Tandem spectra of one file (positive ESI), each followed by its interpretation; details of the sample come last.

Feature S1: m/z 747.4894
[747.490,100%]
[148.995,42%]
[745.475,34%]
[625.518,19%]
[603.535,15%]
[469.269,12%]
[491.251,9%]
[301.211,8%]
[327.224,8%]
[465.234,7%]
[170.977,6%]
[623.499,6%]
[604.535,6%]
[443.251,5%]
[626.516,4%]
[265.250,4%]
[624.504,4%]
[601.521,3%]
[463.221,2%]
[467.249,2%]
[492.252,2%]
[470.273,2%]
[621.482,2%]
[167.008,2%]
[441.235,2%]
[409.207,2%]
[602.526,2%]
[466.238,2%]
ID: C41H73NaO8P+; most likely C41H73O8P as [M+Na]+. No structure assigned. Likely class: Glycerophospholipids. This scan alone may not settle the call. It comes off at 11.3 min.
Annotated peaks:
148.995 = C2H7NaO4P+
265.250 = C18H33O+
491.251 = C25H41NaO6P+
623.499 = C39H68NaO4+
747.490 = C41H73NaO8P+ precursor
Possible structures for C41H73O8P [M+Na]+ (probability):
30% CCCCCC=CCC=CCCCCCCCC(=O)OCC(COP(=O)(O)OCC)OC(=O)CCCCCCCC=CCC=CCCCCC
9% CCCC=CCC=CCCCCCCCC(=O)OCC(COP(=O)(O)OCC)OC(=O)CCCCCCCCCC=CCC=CCCCCC
4% CCC=CCC=CCC=CCC=CCCC(=O)OC(COC(=O)CCCCCCCCCCCCCCCCCCC)COP(=O)(O)OCC
4% CCCCC=CCC=CCCCCCCCC(=O)OCC(COP(=O)(O)OCC)OC(=O)CCCCCCCC=CCC=CCCCCCC
53% none of these

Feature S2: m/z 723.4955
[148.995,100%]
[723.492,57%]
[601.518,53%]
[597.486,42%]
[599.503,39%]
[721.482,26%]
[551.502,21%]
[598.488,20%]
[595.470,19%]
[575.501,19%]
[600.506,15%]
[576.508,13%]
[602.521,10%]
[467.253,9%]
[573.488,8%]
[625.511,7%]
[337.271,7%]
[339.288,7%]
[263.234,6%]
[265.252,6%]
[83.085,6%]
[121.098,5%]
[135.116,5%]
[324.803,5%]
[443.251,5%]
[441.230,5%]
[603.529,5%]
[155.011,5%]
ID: [M+Na]+ of C39H73O8P; a weak lead is 1-palmitoyl-2-linoleoyl-glycero-3-phosphoethanol, CCCCCC=CCC=CCCCCCCCC(=O)OC(COC(=O)CCCCCCCCCCCCCCC)COP(=O)(O)OCC or something close to it. This ion alone may not settle the call. It comes off at 9.6 min.
Annotated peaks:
83.085 = C6H11+
135.116 = C10H15+
148.995 = C2H7NaO4P+
265.252 = C18H33O+
339.288 = C21H39O3+
441.230 = C21H39NaO6P+
551.502 = C35H67O4+
603.529 = C37H72NaO4+
625.511 = C39H70NaO4+ (loss of H3PO4)
723.492 = C39H73NaO8P+ precursor

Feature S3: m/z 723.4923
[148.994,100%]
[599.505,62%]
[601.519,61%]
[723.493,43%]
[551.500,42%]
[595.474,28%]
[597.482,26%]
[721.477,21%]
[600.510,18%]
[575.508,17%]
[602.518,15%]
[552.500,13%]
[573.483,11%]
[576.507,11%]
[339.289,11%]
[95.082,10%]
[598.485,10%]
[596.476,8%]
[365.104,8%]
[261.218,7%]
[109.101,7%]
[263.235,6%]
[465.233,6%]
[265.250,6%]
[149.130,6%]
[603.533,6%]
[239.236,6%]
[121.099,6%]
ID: [M+Na]+ of C39H73O8P; a weak lead is 1-palmitoyl-2-linoleoyl-glycero-3-phosphoethanol, CCCCCC=CCC=CCCCCCCCC(=O)OC(COC(=O)CCCCCCCCCCCCCCC)COP(=O)(O)OCC or something close to it. It comes off at 9.1 min.
Annotated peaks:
109.101 = C8H13+
121.099 = C9H13+
148.994 = C2H7NaO4P+
239.236 = C16H31O+
263.235 = C18H31O+
339.289 = C21H39O3+
465.233 = C23H39NaO6P+
723.493 = C39H73NaO8P+ precursor

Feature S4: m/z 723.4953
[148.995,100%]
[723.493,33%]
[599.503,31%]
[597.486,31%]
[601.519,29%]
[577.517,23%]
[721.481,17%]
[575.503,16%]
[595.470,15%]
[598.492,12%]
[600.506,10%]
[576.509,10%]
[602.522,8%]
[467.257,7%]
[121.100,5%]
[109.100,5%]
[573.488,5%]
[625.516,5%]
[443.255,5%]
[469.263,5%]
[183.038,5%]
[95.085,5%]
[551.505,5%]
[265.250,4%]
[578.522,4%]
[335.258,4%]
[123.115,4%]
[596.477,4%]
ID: C41H72O8P+; most likely C41H71O8P as [M+H]+. No structure assigned. This scan alone may not settle the call. It comes off at 10.1 min.
Annotated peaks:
95.085 = C7H11+
109.100 = C8H13+
121.100 = C9H13+
123.115 = C9H15+
183.038 = C5H12O5P+
265.250 = C18H33O+
443.255 = C23H40O6P+
469.263 = C25H42O6P+
575.503 = C37H67O4+
577.517 = C37H69O4+
597.486 = C39H65O4+
599.503 = C39H67O4+
625.516 = C41H69O4+ (loss of H3PO4)
723.493 = C41H72O8P+ precursor
Possible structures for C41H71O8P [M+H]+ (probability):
30% CCC=CCC=CCC=CCCCCCCCC(=O)OC(COC(=O)CCCCCCCC=CCC=CCCCCC)COP(=O)(O)OCC
70% none of these

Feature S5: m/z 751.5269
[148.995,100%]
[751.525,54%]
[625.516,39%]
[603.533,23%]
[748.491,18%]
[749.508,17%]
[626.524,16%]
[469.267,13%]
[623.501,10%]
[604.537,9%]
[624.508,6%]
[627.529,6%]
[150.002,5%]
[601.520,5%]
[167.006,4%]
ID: C41H77NaO8P+; most likely C41H77O8P as [M+Na]+. No structure assigned. It comes off at 10.4 min.
Annotated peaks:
148.995 = C2H7NaO4P+
167.006 = C2H9NaO5P+
601.520 = C36H74O4P+
603.533 = C39H71O4+
623.501 = C36H73NaO4P+
751.525 = C41H77NaO8P+ precursor
Possible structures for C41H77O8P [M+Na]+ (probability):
30% CCCCCCCCC=CCCCCCCCC(=O)OCC(COP(=O)(O)OCC)OC(=O)CCCCCCCC=CCCCCCCCC
7% CCCCCCCCC=CCCCCCCCC(=O)OCC(COP(=O)(OC)OC)OC(=O)CCCCCCCC=CCCCCCCCC
63% none of these

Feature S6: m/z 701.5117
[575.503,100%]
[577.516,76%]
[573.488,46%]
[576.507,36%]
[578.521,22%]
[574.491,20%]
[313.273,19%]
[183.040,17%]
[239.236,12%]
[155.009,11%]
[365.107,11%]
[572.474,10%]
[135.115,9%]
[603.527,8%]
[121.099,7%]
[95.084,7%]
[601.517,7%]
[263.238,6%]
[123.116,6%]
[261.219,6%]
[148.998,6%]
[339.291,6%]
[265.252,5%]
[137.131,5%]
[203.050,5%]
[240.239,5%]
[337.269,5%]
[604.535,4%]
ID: [M+H]+ of C39H73O8P; a weak lead is CCCCCC=CCC=CCCCCCCCC(=O)OCC(COP(=O)(O)OCC)OC(=O)CCCCCCCCCCCCCCC or something close to it. It comes off at 10.1 min.
Annotated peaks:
95.084 = C7H11+
121.099 = C9H13+
123.116 = C9H15+
135.115 = C10H15+
137.131 = C10H17+
148.998 = C4H6O4P+
155.009 = C3H8O5P+
239.236 = C16H31O+
261.219 = C18H29O+
265.252 = C18H33O+
313.273 = C19H37O3+
337.269 = C21H37O3+
575.503 = C37H67O4+
577.516 = C37H69O4+
601.517 = C39H69O4+ (loss of H5O4P)
603.527 = C39H71O4+ (loss of H3PO4)
Possible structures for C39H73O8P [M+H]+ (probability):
30% 1-palmitoyl-2-linoleoyl-glycero-3-phosphoethanol, CCCCCC=CCC=CCCCCCCCC(=O)OC(COC(=O)CCCCCCCCCCCCCCC)COP(=O)(O)OCC
14% CCCCCC=CCC=CCCCCCCCC(=O)OCC(COP(=O)(O)OCC)OC(=O)CCCCCCCCCCCCCCC
6% CCCCCC=CCCCCCCCC(=O)OCC(COP(=O)(O)OCC)OC(=O)CCCCCCCC=CCCCCCCCCC
5% CCCCCCCC=CCCCCCCCC(=O)OCC(COP(=O)(O)OCC)OC(=O)CCCCCCCC=CCCCCCCC
45% none of these

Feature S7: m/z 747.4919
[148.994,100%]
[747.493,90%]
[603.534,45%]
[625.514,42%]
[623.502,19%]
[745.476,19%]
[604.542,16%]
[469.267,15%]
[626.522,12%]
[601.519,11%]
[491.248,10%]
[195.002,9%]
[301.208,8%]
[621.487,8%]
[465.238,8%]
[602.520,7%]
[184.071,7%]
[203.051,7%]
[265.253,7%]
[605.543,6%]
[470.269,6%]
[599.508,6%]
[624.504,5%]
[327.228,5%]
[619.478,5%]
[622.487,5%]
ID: Ion formula C41H73NaO8P+; adduct and structure open. This ion alone may not settle the call. It comes off at 10.4 min.
Annotated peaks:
265.253 = C18H33O+
301.208 = C18H30NaO2+
491.248 = C25H41NaO6P+
601.519 = C39H69O4+
603.534 = C39H71O4+
625.514 = C39H70NaO4+
747.493 = C41H73NaO8P+ precursor

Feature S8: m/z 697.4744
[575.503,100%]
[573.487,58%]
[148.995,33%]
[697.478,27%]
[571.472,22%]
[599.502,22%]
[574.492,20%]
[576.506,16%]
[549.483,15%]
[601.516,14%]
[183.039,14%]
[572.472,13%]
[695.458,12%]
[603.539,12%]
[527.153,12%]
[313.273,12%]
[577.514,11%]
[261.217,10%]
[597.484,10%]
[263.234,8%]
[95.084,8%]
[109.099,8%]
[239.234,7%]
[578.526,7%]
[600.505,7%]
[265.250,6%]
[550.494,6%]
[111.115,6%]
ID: C39H70O8P+; most likely C39H69O8P as [M+H]+. No structure assigned. This scan alone may not settle the call. It comes off at 10.0 min.
Annotated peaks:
95.084 = C7H11+
109.099 = C8H13+
111.115 = C8H15+
183.039 = C5H12O5P+
239.234 = C16H31O+
261.217 = C18H29O+
263.234 = C18H31O+
265.250 = C18H33O+
313.273 = C19H37O3+
549.483 = C35H65O4+
571.472 = C37H63O4+
573.487 = C37H65O4+
575.503 = C37H67O4+
577.514 = C37H69O4+
597.484 = C39H65O4+ (loss of H5O4P)
599.502 = C39H67O4+ (loss of H3PO4)
601.516 = C39H69O4+ (loss of HO4P)
697.478 = C39H70O8P+ precursor

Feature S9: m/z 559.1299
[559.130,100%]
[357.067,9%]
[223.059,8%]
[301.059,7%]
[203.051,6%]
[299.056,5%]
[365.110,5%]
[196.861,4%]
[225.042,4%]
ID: Reads as siloxane background ion. This scan alone may not settle the call. It comes off at 8.9 min.

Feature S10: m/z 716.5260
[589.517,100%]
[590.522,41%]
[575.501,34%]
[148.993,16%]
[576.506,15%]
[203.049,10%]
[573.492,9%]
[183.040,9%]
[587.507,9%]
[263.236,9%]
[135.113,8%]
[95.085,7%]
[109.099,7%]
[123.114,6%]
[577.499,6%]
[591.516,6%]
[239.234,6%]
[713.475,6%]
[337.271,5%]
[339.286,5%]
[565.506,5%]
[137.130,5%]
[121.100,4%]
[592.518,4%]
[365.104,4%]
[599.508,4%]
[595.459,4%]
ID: C39H75NO8P+; most likely C39H74NO8P as [M+H]+. No structure assigned. This scan alone may not settle the call. It comes off at 9.8 min.
Annotated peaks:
95.085 = C7H11+
109.099 = C8H13+
121.100 = C9H13+
123.114 = C9H15+
137.130 = C10H17+
183.040 = C5H12O5P+
239.234 = C16H31O+
263.236 = C18H31O+
337.271 = C21H37O3+
339.286 = C21H39O3+
573.492 = C34H70O4P+
575.501 = C37H67O4+
587.507 = C35H72O4P+
589.517 = C38H69O4+
595.459 = C32H68O7P+
599.508 = C36H72O4P+
Possible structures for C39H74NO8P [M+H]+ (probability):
44% CCCCCC=CCC=CCCCCCCCC(=O)OCC(O)COP(=O)(O)OCCNC(=O)CCCCCCCCCCCCCCC
4% CCCCCC=CCC=CCCCCCCCC(=O)OC(CO)COP(=O)(O)OC(CN)C(=O)CCCCCCCCCCCCCCC
52% none of these

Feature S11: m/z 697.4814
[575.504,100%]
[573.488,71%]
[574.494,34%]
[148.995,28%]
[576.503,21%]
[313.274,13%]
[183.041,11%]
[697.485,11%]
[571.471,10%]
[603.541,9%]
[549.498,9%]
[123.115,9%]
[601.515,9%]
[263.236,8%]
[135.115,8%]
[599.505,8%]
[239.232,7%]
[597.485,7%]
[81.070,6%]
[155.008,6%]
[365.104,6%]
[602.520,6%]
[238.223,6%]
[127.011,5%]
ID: Tentative composition C39H70O8P+. Likely class: Glycerophospholipids. This scan alone may not settle the call. It comes off at 9.2 min.
Annotated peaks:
81.070 = C6H9+
123.115 = C9H15+
135.115 = C10H15+
155.008 = C3H8O5P+
263.236 = C18H31O+
571.471 = C37H63O4+
573.488 = C37H65O4+
597.485 = C39H65O4+ (loss of H5O4P)
601.515 = C39H69O4+ (loss of HO4P)

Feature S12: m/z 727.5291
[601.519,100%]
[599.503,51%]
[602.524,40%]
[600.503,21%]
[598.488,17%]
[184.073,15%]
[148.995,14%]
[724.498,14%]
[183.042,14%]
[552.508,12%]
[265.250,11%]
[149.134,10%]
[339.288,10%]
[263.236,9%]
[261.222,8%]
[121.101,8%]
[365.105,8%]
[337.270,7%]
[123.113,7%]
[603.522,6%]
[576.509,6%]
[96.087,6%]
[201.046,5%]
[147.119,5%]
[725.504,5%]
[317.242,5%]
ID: C41H76O8P+; most likely C41H75O8P as [M+H]+. No structure assigned. It comes off at 8.8 min.
Annotated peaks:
121.101 = C9H13+
183.042 = C12H7O2+
263.236 = C18H31O+
265.250 = C18H33O+
317.242 = C21H33O2+
337.270 = C21H37O3+
339.288 = C21H39O3+
599.503 = C39H67O4+
601.519 = C39H69O4+
Possible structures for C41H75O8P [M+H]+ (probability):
30% CCCCCC=CCC=CCCCCCCCC(=O)OC(COC(=O)CCCCCCCC=CCCCCCCCC)COP(=O)(O)OCC
4% CCCCCC=CCC=CCCCCCCCCCC(=O)OC(COC(=O)CCCCCCCC=CCCCCCC)COP(=O)(O)OCC
66% none of these

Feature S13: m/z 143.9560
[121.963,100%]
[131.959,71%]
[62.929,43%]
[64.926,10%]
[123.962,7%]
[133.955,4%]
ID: Reads as inorganic or metal-containing ion. It comes off at 11.0 min.

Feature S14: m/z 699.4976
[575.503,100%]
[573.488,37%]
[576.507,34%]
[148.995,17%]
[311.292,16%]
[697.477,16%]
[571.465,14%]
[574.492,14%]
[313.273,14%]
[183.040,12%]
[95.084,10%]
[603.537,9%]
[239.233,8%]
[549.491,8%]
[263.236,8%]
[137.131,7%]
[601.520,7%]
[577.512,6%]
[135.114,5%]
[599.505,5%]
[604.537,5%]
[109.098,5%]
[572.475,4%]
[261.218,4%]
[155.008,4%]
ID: [M+H]+ of C39H71O8P; a weak lead is CCC=CCC=CCC=CCCCCCCCC(=O)OC(COC(=O)CCCCCCCCCCCCCCC)COP(=O)(O)OCC or something close to it. This scan alone may not settle the call. It comes off at 9.5 min.
Annotated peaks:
95.084 = C7H11+
135.114 = C10H15+
137.131 = C10H17+
155.008 = C3H8O5P+
183.040 = C5H12O5P+
239.233 = C16H31O+
261.218 = C18H29O+
263.236 = C18H31O+
311.292 = C20H39O2+
313.273 = C19H37O3+
571.465 = C37H63O4+
573.488 = C37H65O4+
575.503 = C37H67O4+
599.505 = C36H72O4P+ (loss of C3O4)
Possible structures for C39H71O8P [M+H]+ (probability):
54% CCC=CCC=CCC=CCCCCCCCC(=O)OC(COC(=O)CCCCCCCCCCCCCCC)COP(=O)(O)OCC
46% none of these

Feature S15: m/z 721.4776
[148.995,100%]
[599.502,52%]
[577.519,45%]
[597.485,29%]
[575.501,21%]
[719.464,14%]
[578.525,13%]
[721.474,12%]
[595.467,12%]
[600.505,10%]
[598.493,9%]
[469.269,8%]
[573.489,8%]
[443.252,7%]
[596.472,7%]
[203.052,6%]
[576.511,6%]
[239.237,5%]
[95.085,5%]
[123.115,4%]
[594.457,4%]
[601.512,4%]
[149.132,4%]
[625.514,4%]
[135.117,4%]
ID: Tentative composition C39H71NaO8P+. It comes off at 10.3 min.
Annotated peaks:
95.085 = C7H11+
123.115 = C9H15+
135.117 = C10H15+
148.995 = C2H7NaO4P+
149.132 = C11H17+
239.237 = C16H31O+
577.519 = C37H69O4+
597.485 = C37H66NaO4+
601.512 = C37H70NaO4+
625.514 = C39H70NaO4+ (loss of HO4P)
721.474 = C39H71NaO8P+ precursor
Possible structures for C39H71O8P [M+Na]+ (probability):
25% CCC=CCC=CCC=CCCCCCCCC(=O)OC(COC(=O)CCCCCCCCCCCCCCC)COP(=O)(O)OCC
10% CCCC=CCC=CCCCCCCCC(=O)OC(COC(=O)CCCCCCCC=CCCCCCCCC)COP(=O)(O)OCC
8% CCCCC=CCCCCCCCC(=O)OCC(COP(=O)(O)OCC)OC(=O)CCCCCCCCCC=CCC=CCCCCC
3% CCCC=CCCCCCCCC(=O)OCC(COP(=O)(O)OCC)OC(=O)CCCCCCCCCC=CCC=CCCCCCC
54% none of these

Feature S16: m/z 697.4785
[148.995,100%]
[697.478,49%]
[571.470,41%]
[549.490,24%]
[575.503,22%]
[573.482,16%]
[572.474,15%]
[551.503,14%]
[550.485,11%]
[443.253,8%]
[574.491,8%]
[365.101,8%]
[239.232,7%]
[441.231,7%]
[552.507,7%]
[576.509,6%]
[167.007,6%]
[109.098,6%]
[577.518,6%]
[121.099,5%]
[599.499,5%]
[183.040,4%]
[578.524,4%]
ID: Likely CCCCCCC=CCCCCCCCC(=O)OC(COC(=O)CCCCCCCCCCCCCCC)COP(=O)(O)OCC or a close isomer (C37H71O8P, [M+Na]+). It comes off at 11.2 min.
Annotated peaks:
148.995 = C2H7NaO4P+
167.007 = C2H9NaO5P+
239.232 = C16H31O+
441.231 = C21H39NaO6P+
551.503 = C35H67O4+
573.482 = C35H66NaO4+
599.499 = C37H68NaO4+ (loss of H3PO4)
697.478 = C37H71NaO8P+ precursor
Possible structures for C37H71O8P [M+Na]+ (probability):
23% CCCCCCC=CCCCCCCCC(=O)OC(COC(=O)CCCCCCCCCCCCCCC)COP(=O)(O)OCC
6% CCCCCCCCC=CCCCCCCCC(=O)OC(COC(=O)CCCCCCCCCCCCC)COP(=O)(O)OCC
5% CCCCC=CCCCCCCCC(=O)OC(COC(=O)CCCCCCCCCCCCCCCCC)COP(=O)(O)OCC
3% CCCCCC=CCCCCCCCC(=O)OC(COC(=O)CCCCCCCCCCCCCCCC)COP(=O)(O)OCC
63% none of these

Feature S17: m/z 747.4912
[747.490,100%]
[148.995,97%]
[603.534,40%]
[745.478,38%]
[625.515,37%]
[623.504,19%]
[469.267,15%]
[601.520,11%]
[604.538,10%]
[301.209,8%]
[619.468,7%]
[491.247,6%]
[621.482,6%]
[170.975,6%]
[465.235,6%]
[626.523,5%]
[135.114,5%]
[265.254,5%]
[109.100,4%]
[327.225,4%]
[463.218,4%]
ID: [M+Na]+ of C41H73O8P; a weak lead is CCC=CCC=CCC=CCCCCCC(=O)OC(COC(=O)CCCCCCCCCC=CCCCCCCCC)COP(=O)(O)OCC or something close to it. This ion alone may not settle the call. It comes off at 10.8 min.
Annotated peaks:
109.100 = C8H13+
148.995 = C2H7NaO4P+
301.209 = C18H30NaO2+
463.218 = C23H37NaO6P+
491.247 = C25H41NaO6P+
603.534 = C39H71O4+
625.515 = C39H70NaO4+
747.490 = C41H73NaO8P+ precursor

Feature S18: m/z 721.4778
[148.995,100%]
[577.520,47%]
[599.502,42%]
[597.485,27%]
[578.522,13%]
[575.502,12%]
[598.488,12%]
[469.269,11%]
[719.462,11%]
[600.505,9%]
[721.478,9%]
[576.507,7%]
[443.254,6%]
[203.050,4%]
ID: Tentative composition C39H71NaO8P+. It comes off at 10.7 min.
Annotated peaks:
148.995 = C2H7NaO4P+
575.502 = C37H67O4+
597.485 = C37H66NaO4+
721.478 = C39H71NaO8P+ precursor
Possible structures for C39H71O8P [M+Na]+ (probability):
25% CCC=CCC=CCC=CCCCCCCCC(=O)OC(COC(=O)CCCCCCCCCCCCCCC)COP(=O)(O)OCC
10% CCCC=CCC=CCCCCCCCC(=O)OC(COC(=O)CCCCCCCC=CCCCCCCCC)COP(=O)(O)OCC
8% CCCCC=CCCCCCCCC(=O)OCC(COP(=O)(O)OCC)OC(=O)CCCCCCCCCC=CCC=CCCCCC
3% CCCC=CCCCCCCCC(=O)OCC(COP(=O)(O)OCC)OC(=O)CCCCCCCCCC=CCC=CCCCCCC
54% none of these

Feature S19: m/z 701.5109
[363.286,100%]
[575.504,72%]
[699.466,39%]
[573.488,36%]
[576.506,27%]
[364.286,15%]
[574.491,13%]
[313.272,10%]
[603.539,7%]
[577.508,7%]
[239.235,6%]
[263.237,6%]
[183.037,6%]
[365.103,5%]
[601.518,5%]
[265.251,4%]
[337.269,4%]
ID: [M+H]+ of C39H73O8P; a weak lead is 1-palmitoyl-2-linoleoyl-glycero-3-phosphoethanol, CCCCCC=CCC=CCCCCCCCC(=O)OC(COC(=O)CCCCCCCCCCCCCCC)COP(=O)(O)OCC or something close to it. It comes off at 9.4 min.
Annotated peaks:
239.235 = C16H31O+
265.251 = C18H33O+
313.272 = C19H37O3+
337.269 = C21H37O3+
363.286 = C23H39O3+
573.488 = C37H65O4+
601.518 = C39H69O4+ (loss of H5O4P)
Possible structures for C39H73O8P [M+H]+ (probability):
33% 1-palmitoyl-2-linoleoyl-glycero-3-phosphoethanol, CCCCCC=CCC=CCCCCCCCC(=O)OC(COC(=O)CCCCCCCCCCCCCCC)COP(=O)(O)OCC
10% CCCCCC=CCC=CCCCCCCCC(=O)OCC(COP(=O)(O)OCC)OC(=O)CCCCCCCCCCCCCCC
4% CCCCCC=CCC=CCCCCCCCCCC(=O)OC(COC(=O)CCCCCCCCCCCCC)COP(=O)(O)OCC
53% none of these

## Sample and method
Source given for the study: food metagenome
Mass spectrometer: maXis
Sample metadata: food category: food_source_plant; method: C18 reverse phase UHPLC, ESI positive, Bruker maXis impact HD; material: Jelly_all_flavors; setting: solid material, frozen; extract: ethanol-water (19:1)
Title: GFOP - Food - Beverage - Data set 1
Keywords: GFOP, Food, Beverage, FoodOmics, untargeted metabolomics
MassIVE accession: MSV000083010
